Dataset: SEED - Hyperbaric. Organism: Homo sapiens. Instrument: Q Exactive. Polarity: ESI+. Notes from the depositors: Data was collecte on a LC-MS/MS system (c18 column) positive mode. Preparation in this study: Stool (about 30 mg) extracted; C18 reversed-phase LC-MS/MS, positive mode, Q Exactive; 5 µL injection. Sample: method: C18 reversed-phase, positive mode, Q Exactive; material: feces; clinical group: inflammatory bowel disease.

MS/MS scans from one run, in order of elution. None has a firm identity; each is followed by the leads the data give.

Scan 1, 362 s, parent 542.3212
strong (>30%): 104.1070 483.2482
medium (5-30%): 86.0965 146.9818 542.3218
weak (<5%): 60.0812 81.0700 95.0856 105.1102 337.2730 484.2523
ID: Likely formula C26H50NO7P ([M+Na]+, ion C26H50NNaO7P+). (p = 0.97).
Assigned peaks: m/z 542.3218 C26H50NNaO7P+ (precursor); m/z 483.2482 C23H41NaO7P+ (C3H9N lost); m/z 146.9818 C2H5NaO4P+; m/z 104.1070 C5H14NO+; m/z 86.0965 C5H12N+

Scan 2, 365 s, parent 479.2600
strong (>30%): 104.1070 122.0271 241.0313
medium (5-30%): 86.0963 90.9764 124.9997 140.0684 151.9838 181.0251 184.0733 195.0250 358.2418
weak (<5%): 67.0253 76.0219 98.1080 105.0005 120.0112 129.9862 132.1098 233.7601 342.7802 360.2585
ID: Fragments with one fitting formula: 104.1070 C5H14NO+, 86.0963 C5H12N+.

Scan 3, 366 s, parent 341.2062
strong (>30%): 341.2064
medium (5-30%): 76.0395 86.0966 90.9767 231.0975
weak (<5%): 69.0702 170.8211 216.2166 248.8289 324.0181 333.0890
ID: Fragments with one fitting formula: 86.0966 C5H12N+, 76.0395 C2H6NO2+, 69.0702 C5H9+.

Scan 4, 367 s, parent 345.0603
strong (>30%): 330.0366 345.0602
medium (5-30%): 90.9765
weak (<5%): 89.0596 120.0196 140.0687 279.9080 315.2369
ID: Likely formula C17H12O8 ([M+H]+, ion C17H13O8+).

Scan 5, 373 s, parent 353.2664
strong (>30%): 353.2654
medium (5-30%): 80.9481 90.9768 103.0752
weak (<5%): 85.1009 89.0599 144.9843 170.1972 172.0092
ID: Fragments with one fitting formula: 103.0752 C5H11O2+, 89.0599 C4H9O2+, 85.1009 C6H13+.

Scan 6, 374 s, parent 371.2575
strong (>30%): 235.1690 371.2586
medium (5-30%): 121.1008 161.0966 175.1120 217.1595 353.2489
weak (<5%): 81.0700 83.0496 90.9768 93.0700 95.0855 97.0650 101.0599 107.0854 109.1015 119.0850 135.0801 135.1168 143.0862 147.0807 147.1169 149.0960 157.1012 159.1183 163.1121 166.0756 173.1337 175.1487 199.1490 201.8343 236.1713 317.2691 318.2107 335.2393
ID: Likely 3-oxochola-4,6-dien-24-oate, CC(CCC(=O)O)C1CCC2C3C=CC4=CC(=O)CCC4(C)C3CCC12C (C24H34O3, [M+H]+). Class: Steroids and steroid derivatives. (p = 0.84).
Assigned peaks: m/z 371.2586 C24H35O3+ (precursor); m/z 353.2489 C24H33O2+ (H2O lost); m/z 235.1690 C15H23O2+; m/z 217.1595 C15H21O+; m/z 199.1490 C15H19+; m/z 175.1487 C13H19+; m/z 175.1120 C12H15O+; m/z 163.1121 C11H15O+; m/z 161.0966 C11H13O+; m/z 157.1012 C12H13+; m/z 149.0960 C10H13O+; m/z 147.1169 C11H15+; m/z 147.0807 C10H11O+; m/z 143.0862 C11H11+; m/z 135.1168 C10H15+; m/z 135.0801 C9H11O+; m/z 121.1008 C9H13+; m/z 119.0850 C9H11+; m/z 109.1015 C8H13+; m/z 107.0854 C8H11+; m/z 101.0599 C5H9O2+ (piece *C(C)CCC(=O)O); m/z 97.0650 C6H9O+; m/z 95.0855 C7H11+; m/z 93.0700 C7H9+; m/z 83.0496 C5H7O+; m/z 81.0700 C6H9+
Chance of each structure for C24H34O3 [M+H]+: 3-oxochola-4,6-dien-24-oate, CC(CCC(=O)O)C1CCC2C3C=CC4=CC(=O)CCC4(C)C3CCC12C, p=0.84; C=CCC1CC2=CC(=O)CCC2(C)C2CCC3(C)C(CC(=O)O)CCC3C12, p=0.03; something else, p=0.13

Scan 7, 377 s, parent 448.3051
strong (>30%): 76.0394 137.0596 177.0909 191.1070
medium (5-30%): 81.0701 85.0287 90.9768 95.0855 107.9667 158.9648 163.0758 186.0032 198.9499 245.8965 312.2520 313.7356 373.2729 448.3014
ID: Likely formula C26H41NO5 ([M+H]+, ion C26H42NO5+). (p = 0.90).
Assigned peaks: m/z 448.3014 C26H42NO5+ (precursor); m/z 373.2729 C24H37O3+ (C2H5NO2 lost); m/z 191.1070 C12H15O2+; m/z 177.0909 C11H13O2+; m/z 163.0758 C10H11O2+; m/z 137.0596 C8H9O2+; m/z 95.0855 C7H11+; m/z 85.0287 C4H5O2+; m/z 81.0701 C6H9+; m/z 76.0394 C2H6NO2+
Chance of each structure for C26H41NO5 [M+H]+: Cc1cc(O)cc2c1OC(C)(CCCC(C)CCCC(C)CCC(=O)NCC(=O)O)CC2 (in silico), p=0.12; something else, p=0.88

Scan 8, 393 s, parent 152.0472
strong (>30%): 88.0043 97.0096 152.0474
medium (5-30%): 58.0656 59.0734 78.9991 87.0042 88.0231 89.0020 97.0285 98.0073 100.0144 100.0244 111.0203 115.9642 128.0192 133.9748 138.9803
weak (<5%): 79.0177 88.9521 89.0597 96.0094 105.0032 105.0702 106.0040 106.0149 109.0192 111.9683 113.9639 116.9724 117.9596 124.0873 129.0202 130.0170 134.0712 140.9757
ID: Fragments with one fitting formula: 97.0285 C5H5O2+, 58.0656 C3H8N+.
